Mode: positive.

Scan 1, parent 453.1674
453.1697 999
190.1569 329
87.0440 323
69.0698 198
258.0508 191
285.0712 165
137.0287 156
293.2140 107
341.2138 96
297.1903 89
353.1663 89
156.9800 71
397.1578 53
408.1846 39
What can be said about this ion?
By mass alone: 87.0440 C4H7O2+, 69.0698 C5H9+. No confident formula. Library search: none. RT = 5.6 min

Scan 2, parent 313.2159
91.0541 999 C7H7+
128.0615 697 C10H8+•
105.0692 676 C8H9+
195.1162 661 C15H15+
69.0700 571 C5H9+
129.0696 562 C10H9+
115.0543 531 C9H7+
181.1022 527
141.0697 519 C11H9+
180.0923 463 C14H12+•
155.0831 429
169.1003 421 C13H13+
144.0929 413 C11H12+•
103.0541 373 C8H7+
95.0863 370 C7H11+
55.0553 361
142.0755 327
92.0570 283
153.0704 268 C12H9+
69.0322 267
102.0437 205
143.0838 204
193.1007 201
167.0856 191 C13H11+
168.0900 178
241.0822 169
117.0721 154
131.0859 133 C10H11+
Identity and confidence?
Ion C21H29O2+, likely [M+H]+ of C21H28O2; structure open. RT = 5.3 min.
Possible structures for C21H28O2 [M+H]+ (probability): COC(=O)C12CCCC(C)(C)C1C=Cc1cc(C(C)C)ccc12 0.08; COC(=O)C1(C)CCCC2(C)c3ccc(C(C)C)cc3C=CC12 0.06; none of these 0.86

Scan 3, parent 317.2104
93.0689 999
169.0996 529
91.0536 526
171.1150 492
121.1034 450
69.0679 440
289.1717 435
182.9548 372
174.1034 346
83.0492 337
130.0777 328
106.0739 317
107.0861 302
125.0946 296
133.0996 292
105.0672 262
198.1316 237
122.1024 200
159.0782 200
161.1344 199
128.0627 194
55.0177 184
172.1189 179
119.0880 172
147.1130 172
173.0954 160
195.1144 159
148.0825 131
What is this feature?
By mass alone: 107.0861 C8H11+, 93.0689 C7H9+, 91.0536 C7H7+, 55.0177 C3H3O+. Possible markers: 91.0536 (benzyl or tropylium). No confident formula. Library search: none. RT = 5.4 min

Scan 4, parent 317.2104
105.0691 999 C8H9+
93.0701 971 C7H9+
149.0951 961 C10H13O+
145.1001 929 C11H13+
69.0697 875 C5H9+
107.0851 709 C8H11+
91.0549 564 C7H7+
133.0633 539
55.0547 472 C4H7+
161.0949 455 C11H13O+
189.1268 455 C13H17O+
81.0692 427 C6H9+
173.0954 414 C12H13O+
121.0644 408 C8H9O+
159.0812 392 C11H11O+
82.0732 392
185.1302 362
71.0478 355
171.1179 335
67.0520 330
143.0866 328
197.1311 328 C15H17+
184.1244 309 C14H16+•
147.0791 285
169.1004 283 C13H13+
141.0696 281 C11H9+
256.1837 280
157.0978 273
Which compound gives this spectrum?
Ion C20H29O3+, likely [M+H]+ of C20H28O3; structure open. RT = 5.5 min

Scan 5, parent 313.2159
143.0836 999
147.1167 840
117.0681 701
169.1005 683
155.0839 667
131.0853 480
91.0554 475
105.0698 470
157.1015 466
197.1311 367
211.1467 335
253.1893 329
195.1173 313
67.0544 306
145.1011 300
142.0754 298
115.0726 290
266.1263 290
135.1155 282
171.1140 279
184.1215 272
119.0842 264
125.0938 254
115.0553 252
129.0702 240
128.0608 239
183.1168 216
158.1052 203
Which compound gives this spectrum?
Ion formula C21H29O2+; adduct and structure open. RT = 5.3 min

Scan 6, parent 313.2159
267.2097 999 C20H27+ loss of CH2O2
147.1166 739 C11H15+
225.1636 404 C17H21+ loss of C4H8O2
313.2172 385 precursor
183.1145 373
197.1323 342 C15H17+
211.1485 312 C16H19+
173.1319 306 C13H17+
187.1113 292 C13H15O+
187.1461 289
95.0868 249
115.0766 243
212.1508 231
169.0998 205
97.0626 180
226.1662 179
268.2133 170
157.0996 162
235.1485 162 C18H19+ loss of C3H10O2
171.1150 156
170.1034 142
150.1263 138
69.0697 132 C5H9+
174.1333 132
158.1006 128
185.1303 121
172.1188 119
227.1783 119 C17H23+ loss of C4H6O2
Which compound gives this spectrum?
Ion formula C21H29O2+; adduct and structure open. This scan alone may not settle the call. RT = 5.4 min

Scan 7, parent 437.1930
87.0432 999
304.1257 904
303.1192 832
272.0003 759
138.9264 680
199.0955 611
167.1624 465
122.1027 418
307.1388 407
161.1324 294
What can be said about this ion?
Tentative composition C24H30NaO6+. This scan alone may not settle the call. RT = 5.5 min

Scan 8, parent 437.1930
87.0429 999 C4H7O2+
303.1203 838
437.1930 513 precursor
276.8066 366
293.2079 349
74.0755 268
74.0367 254
214.1686 250
355.1613 95
Annotation?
Tentative composition C24H30NaO6+. This scan alone may not settle the call. RT = 5.5 min.
Possible structures for C24H30O6 [M+Na]+ (probability): Eplerenone, COC(=O)C1CC2=CC(=O)CCC2(C)C23OC2CC2(C)C(CCC24CCC(=O)O4)C13 0.17; none of these 0.83

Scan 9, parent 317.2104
317.2109 999 precursor
271.2056 727 C19H27O+ loss of CH2O2
253.1932 500 C19H25+ loss of CH2O2 + H2O
145.1004 339 C11H13+
127.0510 300
163.1111 281 C11H15O+
83.0853 277 C6H11+
228.1452 270
272.2068 266
89.0592 235
243.1347 193
121.0988 191
161.1339 188
189.1279 186 C13H17O+
263.1614 181
243.2135 175
150.0982 163
214.1663 155
164.0770 155
145.0648 151 C10H9O+
149.0965 142 C10H13O+
273.1852 139 C18H25O2+ loss of C2H4O
206.1041 122
55.0539 115 C4H7+
136.1224 111
203.1048 101
262.1316 89
166.1305 88
Best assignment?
Ion C20H29O3+, likely [M+H]+ of C20H28O3; structure open. RT = 5.4 min

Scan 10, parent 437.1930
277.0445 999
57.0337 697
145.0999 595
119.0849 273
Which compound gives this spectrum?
Tentative composition C24H30NaO6+. This scan alone may not settle the call. RT = 5.4 min

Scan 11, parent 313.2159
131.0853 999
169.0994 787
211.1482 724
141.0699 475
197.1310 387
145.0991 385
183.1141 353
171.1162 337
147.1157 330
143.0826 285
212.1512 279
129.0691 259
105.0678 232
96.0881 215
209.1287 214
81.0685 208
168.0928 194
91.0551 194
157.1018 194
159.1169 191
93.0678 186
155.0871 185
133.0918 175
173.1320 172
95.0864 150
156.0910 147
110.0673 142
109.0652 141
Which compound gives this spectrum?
Ion formula C21H29O2+; adduct and structure open. RT = 5.3 min

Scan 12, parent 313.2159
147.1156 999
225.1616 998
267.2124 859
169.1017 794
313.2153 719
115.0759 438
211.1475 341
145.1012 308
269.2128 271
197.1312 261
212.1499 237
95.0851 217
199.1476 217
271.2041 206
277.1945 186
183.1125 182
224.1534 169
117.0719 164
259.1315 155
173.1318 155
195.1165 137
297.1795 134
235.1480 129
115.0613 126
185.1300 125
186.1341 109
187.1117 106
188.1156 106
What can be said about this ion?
Ion C21H29O2+, likely [M+H]+ of C21H28O2; structure open. RT = 5.3 min

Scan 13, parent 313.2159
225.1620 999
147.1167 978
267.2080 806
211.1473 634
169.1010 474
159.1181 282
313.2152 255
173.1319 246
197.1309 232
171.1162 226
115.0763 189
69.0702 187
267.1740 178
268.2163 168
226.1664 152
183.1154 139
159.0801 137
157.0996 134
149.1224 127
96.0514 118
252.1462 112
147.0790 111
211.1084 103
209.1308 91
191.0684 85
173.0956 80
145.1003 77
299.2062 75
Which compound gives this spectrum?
Ion formula C21H29O2+; adduct and structure open. This scan alone may not settle the call. RT = 5.3 min

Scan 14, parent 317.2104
317.2121 999 precursor
271.2063 970 C19H27O+ loss of CH2O2
135.1153 519
185.1306 488
271.1689 417 C18H23O2+ loss of C2H6O
215.1419 340 C15H19O+
147.1146 324
253.1899 264
149.0893 263
299.2000 251 C20H27O2+ loss of H2O
81.0695 244 C6H9+
173.1320 243 C13H17+
174.1335 224
95.0863 220 C7H11+
161.0935 210
229.1960 195 C17H25+ loss of C3H4O3
258.1566 189
121.0644 185 C8H9O+
179.1040 182
272.2121 181
273.2222 176 C19H29O+ loss of CO2
125.0934 168
209.1138 167
201.1299 147
59.0490 144 C3H7O+
193.1221 142 C12H17O2+
275.1624 126 C17H23O3+ loss of C3H6
161.1330 123 C12H17+
What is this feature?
Ion C20H29O3+, likely [M+H]+ of C20H28O3; structure open. RT = 5.4 min

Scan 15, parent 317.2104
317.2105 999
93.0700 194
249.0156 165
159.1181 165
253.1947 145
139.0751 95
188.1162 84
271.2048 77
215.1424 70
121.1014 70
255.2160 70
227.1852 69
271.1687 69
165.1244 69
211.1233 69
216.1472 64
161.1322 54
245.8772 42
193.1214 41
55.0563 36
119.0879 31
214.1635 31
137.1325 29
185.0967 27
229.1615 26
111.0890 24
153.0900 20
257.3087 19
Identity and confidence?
Ion C20H29O3+, likely [M+H]+ of C20H28O3; structure open. RT = 5.4 min

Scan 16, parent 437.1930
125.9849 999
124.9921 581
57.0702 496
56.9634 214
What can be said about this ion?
Tentative composition C24H30NaO6+. This scan alone may not settle the call. Some main peaks are unassigned, so the spectrum may be mixed. RT = 5.4 min

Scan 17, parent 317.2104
169.0989 999
145.1014 894 C11H13+
105.0691 778 C8H9+
149.0960 604 C10H13O+
146.1033 596
147.1160 574 C11H15+
157.1017 485 C12H13+
141.0692 465 C11H9+
73.0668 453
119.0879 451
67.0544 443 C5H7+
110.0696 443
95.0832 426
171.0760 365
217.1493 322
161.1330 303 C12H17+
121.1013 297 C9H13+
159.1161 296 C12H15+
165.1187 281
226.1694 269
173.1321 266 C13H17+
55.0549 226 C4H7+
171.1162 224 C13H15+
161.0858 202
81.0703 176 C6H9+
211.1404 139
193.1246 137
228.1461 120
Best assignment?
Ion C20H29O3+, likely [M+H]+ of C20H28O3; structure open. RT = 5.4 min

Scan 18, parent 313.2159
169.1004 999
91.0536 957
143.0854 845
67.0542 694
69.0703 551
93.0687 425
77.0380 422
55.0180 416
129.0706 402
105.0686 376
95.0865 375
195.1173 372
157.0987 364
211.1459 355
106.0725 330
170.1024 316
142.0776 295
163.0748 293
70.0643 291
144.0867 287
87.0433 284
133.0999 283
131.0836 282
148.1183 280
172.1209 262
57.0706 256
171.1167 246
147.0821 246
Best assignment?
By mass alone: 171.1167 C13H15+, 169.1004 C13H13+, 143.0854 C11H11+, 129.0706 C10H9+, 91.0536 C7H7+, 87.0433 C4H7O2+, 77.0380 C6H5+, 70.0643 C4H8N+, 69.0703 C5H9+, 67.0542 C5H7+, 57.0706 C4H9+, 55.0180 C3H3O+. Possible markers: 91.0536 (benzyl or tropylium), 70.0643 (proline immonium). No confident formula. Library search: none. RT = 5.6 min

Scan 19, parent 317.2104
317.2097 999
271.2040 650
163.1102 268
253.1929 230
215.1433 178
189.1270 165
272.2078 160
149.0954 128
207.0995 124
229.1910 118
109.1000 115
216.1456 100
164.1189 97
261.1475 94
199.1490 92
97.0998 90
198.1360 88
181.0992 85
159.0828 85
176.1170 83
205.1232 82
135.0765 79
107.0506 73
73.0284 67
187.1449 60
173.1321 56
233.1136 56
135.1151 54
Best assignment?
Ion formula C20H29O3+; adduct and structure open. RT = 5.6 min

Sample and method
Instrument: 6545 Q-TOF LC/MS
Run type: blank
Method: methanol blank
Project: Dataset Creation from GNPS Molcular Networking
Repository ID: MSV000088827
